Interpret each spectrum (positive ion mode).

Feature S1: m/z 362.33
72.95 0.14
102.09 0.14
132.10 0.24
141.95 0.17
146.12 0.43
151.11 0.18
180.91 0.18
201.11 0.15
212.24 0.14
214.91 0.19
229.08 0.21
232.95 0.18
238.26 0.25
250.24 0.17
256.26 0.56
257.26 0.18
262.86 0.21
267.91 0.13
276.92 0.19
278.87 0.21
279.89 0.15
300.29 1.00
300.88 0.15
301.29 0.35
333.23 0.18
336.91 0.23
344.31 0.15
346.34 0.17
Best ion formula, uncertain: C20H44NO4+. RT 267 s.

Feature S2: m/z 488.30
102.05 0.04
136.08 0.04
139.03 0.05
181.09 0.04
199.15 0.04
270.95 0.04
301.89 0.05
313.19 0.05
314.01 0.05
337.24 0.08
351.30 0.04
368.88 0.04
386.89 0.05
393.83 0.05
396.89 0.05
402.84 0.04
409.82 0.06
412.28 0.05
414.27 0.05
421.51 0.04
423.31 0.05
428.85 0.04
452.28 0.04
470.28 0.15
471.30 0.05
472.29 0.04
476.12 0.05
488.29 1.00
Best ion formula, uncertain: C26H43NNaO6+. This ion alone may not settle the call. RT 274 s.

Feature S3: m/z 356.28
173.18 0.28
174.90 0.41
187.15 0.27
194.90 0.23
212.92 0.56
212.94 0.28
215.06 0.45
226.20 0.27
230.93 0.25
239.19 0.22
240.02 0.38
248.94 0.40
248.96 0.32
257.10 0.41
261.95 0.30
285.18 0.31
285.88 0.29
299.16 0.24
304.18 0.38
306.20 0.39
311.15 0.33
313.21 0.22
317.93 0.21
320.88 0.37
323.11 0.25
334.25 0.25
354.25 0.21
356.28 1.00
Best ion formula, uncertain: C18H39NNaO4+. This ion alone may not settle the call. RT 275 s.

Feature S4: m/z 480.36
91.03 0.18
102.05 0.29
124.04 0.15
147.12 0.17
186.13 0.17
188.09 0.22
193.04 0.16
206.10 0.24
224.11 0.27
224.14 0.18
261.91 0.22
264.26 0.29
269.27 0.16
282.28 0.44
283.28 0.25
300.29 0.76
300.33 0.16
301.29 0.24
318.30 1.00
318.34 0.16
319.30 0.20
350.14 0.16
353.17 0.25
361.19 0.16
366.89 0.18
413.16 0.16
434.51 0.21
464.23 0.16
Likely the lipid HexSPB 18:0;O3 (C24H49NO8, [M+H]+). RT 325 s.

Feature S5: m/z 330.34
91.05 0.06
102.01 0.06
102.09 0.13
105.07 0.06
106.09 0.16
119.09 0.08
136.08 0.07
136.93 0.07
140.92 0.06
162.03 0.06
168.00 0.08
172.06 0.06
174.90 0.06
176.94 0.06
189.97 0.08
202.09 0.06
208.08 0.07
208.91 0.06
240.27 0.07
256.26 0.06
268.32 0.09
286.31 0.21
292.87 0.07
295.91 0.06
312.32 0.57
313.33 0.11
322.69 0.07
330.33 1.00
Best ion formula, uncertain: C20H44NO2+. RT 338 s.

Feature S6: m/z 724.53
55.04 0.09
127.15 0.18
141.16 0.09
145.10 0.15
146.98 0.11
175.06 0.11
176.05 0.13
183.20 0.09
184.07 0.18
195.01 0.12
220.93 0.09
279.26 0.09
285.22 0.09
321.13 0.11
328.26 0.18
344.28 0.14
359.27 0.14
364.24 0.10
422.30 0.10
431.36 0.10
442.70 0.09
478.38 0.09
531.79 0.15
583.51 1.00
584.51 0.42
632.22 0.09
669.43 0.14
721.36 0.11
Best ion formula, uncertain: C41H75NO7P+. A better scan would help confirm this. RT 421 s.

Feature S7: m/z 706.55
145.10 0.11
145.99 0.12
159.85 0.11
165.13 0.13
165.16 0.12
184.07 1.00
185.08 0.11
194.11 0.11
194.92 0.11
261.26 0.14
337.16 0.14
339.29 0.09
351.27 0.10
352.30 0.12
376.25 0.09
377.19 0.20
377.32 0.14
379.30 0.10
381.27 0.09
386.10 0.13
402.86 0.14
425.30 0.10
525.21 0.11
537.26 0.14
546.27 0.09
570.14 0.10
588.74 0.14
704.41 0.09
Best ion formula, uncertain: C38H77NO8P+. A better scan would help confirm this. RT 427 s.

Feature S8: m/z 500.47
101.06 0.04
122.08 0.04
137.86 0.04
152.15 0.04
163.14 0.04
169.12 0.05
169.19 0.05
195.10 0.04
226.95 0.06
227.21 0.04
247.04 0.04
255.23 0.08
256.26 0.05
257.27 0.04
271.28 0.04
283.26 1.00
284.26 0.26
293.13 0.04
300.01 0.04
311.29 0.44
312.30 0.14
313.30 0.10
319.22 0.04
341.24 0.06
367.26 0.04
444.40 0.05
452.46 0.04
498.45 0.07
Best ion formula, uncertain: C30H62NO4+. RT 504 s.

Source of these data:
Study organism: Bryozoan and Tunicates
MS platform: maXis
Study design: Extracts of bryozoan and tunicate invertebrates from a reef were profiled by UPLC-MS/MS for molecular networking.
Preparation in this study: Invertebrate extracts analysed by UPLC-MS/MS on a maXis instrument.
Method: UPLC-MS/MS, maXis
Material: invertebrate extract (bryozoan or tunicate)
Data set: Moorea Reef Invertebrate Interactions UPLC MS/MS
Tags: SILAC, Yeast
Repository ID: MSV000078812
